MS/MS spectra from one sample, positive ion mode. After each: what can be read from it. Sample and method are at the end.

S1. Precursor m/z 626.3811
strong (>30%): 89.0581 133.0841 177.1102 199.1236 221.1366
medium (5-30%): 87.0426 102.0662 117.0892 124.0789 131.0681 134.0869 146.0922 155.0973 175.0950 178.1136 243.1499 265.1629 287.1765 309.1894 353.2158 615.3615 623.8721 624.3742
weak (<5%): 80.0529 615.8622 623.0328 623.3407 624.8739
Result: Ion formula probably C33H56NO10+. This spectrum alone may not be enough to confirm it. It comes off at 3.8 min.
Peak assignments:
87.0426 = C4H7O2+
89.0581 = C4H9O2+
117.0892 = C6H13O2+
131.0681 = C6H11O3+
133.0841 = C6H13O3+
175.0950 = C8H15O4+
177.1102 = C8H17O4+
221.1366 = C10H21O5+
265.1629 = C12H25O6+
287.1765 = C22H23+
309.1894 = C14H29O7+
353.2158 = C16H33O8+

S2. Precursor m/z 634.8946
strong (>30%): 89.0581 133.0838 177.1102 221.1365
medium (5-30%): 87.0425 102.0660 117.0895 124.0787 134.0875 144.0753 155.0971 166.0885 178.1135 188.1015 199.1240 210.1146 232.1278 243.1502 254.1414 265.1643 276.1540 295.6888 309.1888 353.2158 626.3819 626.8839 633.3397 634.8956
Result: Fragments with one fitting formula: 89.0581 C4H9O2+, 87.0425 C4H7O2+. It comes off at 3.8 min.

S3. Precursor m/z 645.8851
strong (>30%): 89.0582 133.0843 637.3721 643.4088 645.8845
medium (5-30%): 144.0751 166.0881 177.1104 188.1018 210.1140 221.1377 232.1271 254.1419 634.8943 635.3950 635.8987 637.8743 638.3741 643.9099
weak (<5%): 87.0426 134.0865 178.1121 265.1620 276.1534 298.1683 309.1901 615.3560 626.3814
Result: Fragments with one fitting formula: 89.0582 C4H9O2+, 87.0426 C4H7O2+. It comes off at 3.8 min.

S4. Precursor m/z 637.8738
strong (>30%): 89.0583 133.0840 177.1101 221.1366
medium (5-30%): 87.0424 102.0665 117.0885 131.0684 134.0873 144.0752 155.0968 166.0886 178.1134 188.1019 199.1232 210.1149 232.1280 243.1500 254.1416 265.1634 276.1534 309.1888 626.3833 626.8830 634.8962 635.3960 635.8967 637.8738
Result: Fragments with one fitting formula: 89.0583 C4H9O2+, 87.0424 C4H7O2+. It comes off at 3.8 min.

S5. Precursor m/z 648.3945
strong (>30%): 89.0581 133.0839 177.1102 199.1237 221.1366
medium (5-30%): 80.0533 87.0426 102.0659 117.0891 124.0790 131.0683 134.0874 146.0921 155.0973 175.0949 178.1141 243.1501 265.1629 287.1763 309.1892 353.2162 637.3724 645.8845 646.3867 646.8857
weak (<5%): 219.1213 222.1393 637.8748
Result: Ion formula probably C32H58NO12+. A better scan would help confirm this. It comes off at 3.8 min.
Peak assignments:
87.0426 = C4H7O2+
89.0581 = C4H9O2+
117.0891 = C6H13O2+
131.0683 = C6H11O3+
133.0839 = C6H13O3+
175.0949 = C8H15O4+
177.1102 = C8H17O4+
219.1213 = C10H19O5+
221.1366 = C10H21O5+
265.1629 = C12H25O6+
287.1763 = C22H23+
309.1892 = C14H29O7+
353.2162 = C16H33O8+

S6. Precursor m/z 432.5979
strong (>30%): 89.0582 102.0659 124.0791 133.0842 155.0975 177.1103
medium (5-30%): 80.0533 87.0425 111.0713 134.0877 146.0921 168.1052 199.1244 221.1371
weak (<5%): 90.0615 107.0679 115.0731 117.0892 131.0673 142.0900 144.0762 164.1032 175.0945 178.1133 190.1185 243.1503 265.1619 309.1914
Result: Fragments with one fitting formula: 89.0582 C4H9O2+, 87.0425 C4H7O2+. It comes off at 3.8 min.

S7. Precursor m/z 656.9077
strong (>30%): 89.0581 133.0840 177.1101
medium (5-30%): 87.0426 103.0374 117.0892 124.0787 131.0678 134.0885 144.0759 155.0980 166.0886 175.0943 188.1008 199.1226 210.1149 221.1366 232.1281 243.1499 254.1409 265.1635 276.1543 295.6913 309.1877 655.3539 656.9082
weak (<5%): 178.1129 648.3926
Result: Fragments with one fitting formula: 103.0374 C4H7O3+, 89.0581 C4H9O2+, 87.0426 C4H7O2+. It comes off at 3.8 min.

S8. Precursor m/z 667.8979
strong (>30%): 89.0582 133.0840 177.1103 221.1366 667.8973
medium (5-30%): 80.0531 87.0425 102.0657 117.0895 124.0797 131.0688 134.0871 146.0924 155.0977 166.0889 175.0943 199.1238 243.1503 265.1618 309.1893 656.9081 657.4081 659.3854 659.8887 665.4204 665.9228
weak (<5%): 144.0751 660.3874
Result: Fragments with one fitting formula: 89.0582 C4H9O2+, 87.0425 C4H7O2+. It comes off at 3.8 min.

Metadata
Source: Homo sapiens
Instrument: maXis
Study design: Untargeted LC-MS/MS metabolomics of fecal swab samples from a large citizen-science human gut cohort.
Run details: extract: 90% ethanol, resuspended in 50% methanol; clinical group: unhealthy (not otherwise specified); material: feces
Dataset: AmericanGut3K dataset
